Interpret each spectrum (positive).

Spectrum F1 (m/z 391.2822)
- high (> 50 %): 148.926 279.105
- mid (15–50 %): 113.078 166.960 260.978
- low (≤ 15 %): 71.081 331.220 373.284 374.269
Tentative composition C24H39O4+. This scan alone may not settle the call. Much of the strong signal is not assigned to this ion. Elutes at 5133 s.

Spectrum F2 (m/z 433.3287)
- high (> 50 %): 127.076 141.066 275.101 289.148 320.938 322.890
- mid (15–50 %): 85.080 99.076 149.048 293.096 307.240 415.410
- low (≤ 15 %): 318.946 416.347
Tentative composition C27H45O4+. This ion alone may not settle the call. Much of the strong signal is not assigned to this ion. Elutes at 5134 s.

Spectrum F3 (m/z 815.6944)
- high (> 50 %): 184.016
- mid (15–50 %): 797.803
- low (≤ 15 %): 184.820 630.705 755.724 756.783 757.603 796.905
Tentative composition C47H96N2O6P+. This scan alone may not settle the call. Elutes at 5135 s.
Assigned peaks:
  184.016 C7H7NO3P+

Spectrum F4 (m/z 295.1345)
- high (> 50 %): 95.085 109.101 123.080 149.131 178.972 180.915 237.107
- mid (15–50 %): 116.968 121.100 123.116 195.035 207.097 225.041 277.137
Fragments with one fitting formula: 149.131 C11H17+, 123.116 C9H15+, 123.080 C8H11O+, 121.100 C9H13+, 109.101 C8H13+, 95.085 C7H11+. No formula scored well. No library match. Elutes at 5135 s.

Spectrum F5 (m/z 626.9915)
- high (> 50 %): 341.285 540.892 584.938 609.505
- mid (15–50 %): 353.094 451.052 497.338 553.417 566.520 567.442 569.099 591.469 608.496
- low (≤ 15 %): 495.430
Likely inorganic or metal-containing ion. This scan alone may not settle the call. Elutes at 5145 s.

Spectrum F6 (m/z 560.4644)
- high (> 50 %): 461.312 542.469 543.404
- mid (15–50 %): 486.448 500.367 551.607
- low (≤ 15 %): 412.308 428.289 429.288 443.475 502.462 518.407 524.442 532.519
Tentative composition C35H62NO4+. This scan alone may not settle the call. Much of the strong signal is not assigned to this ion. Elutes at 5151 s.

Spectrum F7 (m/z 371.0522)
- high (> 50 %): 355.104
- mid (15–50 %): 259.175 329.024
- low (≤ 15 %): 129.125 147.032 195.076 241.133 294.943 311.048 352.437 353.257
Likely metal adduct ion. This scan alone may not settle the call. Elutes at 5152 s.

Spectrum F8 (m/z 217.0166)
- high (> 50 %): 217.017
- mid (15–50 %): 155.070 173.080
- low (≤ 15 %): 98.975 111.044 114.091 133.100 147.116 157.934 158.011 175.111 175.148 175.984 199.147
Fragments with one fitting formula: 111.044 C6H7O2+. No formula scored well. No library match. Elutes at 5165 s.

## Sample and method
Organism: Mus musculus
MS platform: LTQ Orbitrap Velos Pro
Study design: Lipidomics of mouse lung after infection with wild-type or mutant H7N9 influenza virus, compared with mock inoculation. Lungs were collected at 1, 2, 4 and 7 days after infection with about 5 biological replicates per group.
Sample metadata: method: lipidomics LC-MS/MS positive mode, LTQ Orbitrap Velos Pro; material: lung; time: 7 days
Study: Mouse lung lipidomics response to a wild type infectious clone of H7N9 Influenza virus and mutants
Tags: omics, lipidomics, H7N9
Accession: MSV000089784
